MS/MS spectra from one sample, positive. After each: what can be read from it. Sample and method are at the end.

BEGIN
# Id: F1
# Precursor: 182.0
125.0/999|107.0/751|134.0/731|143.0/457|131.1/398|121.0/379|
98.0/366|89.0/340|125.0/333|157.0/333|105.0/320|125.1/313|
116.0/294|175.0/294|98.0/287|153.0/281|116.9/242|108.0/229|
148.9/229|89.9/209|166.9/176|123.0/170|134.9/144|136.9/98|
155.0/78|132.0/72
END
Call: Likely inorganic or metal-containing ion. Observed at 74 s.

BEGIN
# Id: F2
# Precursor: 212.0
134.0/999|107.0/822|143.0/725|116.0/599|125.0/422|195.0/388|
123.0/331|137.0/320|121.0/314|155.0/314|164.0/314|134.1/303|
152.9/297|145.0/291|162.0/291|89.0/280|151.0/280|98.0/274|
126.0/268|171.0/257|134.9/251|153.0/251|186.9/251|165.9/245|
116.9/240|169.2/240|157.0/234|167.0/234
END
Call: Likely inorganic or metal-containing ion. Observed at 82 s.

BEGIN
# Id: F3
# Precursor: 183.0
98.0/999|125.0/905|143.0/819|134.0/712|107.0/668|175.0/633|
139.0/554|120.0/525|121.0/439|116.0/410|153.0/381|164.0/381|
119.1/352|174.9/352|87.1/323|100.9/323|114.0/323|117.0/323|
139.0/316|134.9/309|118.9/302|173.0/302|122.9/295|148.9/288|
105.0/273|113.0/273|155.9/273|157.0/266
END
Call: Likely inorganic or metal-containing ion. Observed at 86 s.

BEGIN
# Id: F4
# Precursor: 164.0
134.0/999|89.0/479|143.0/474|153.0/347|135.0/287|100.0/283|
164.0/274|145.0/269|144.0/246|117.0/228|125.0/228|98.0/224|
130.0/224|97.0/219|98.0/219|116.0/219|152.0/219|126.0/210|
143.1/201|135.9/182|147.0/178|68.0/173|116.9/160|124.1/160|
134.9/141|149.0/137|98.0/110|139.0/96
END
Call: Likely inorganic or metal-containing ion. Observed at 64 s.

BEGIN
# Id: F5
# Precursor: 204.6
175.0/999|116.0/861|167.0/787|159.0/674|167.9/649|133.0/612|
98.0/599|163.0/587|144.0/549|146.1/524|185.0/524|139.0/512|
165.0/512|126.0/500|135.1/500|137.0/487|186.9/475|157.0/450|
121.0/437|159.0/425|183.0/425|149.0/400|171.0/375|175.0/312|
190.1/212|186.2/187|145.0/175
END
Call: Likely inorganic or metal-containing ion. Observed at 81 s.

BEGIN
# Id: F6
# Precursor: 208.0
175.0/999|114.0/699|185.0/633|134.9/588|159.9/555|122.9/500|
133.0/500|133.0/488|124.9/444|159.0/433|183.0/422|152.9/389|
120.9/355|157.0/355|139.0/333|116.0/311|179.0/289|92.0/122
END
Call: Likely inorganic or metal-containing ion. Observed at 81 s.

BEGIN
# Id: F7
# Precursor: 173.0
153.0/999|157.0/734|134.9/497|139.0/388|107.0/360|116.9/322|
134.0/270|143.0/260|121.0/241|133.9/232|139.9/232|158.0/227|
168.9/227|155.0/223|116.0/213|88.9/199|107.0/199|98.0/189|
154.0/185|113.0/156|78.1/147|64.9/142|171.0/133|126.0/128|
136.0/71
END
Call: Likely inorganic or metal-containing ion. Observed at 61 s.

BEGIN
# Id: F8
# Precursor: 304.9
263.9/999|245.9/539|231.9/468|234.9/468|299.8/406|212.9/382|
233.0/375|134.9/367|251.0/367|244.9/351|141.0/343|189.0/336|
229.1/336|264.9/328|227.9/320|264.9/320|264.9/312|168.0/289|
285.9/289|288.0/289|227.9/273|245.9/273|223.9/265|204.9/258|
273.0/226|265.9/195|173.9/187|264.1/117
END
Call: Likely inorganic or metal-containing ion. Observed at 79 s.

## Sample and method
Study organism: Bryozoan and Tunicates
Acquired on: maXis
Study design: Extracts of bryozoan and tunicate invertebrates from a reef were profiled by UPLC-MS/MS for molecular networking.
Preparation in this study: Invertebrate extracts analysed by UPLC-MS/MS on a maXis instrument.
Method: UPLC-MS/MS, maXis
Material: invertebrate extract (bryozoan or tunicate)
Data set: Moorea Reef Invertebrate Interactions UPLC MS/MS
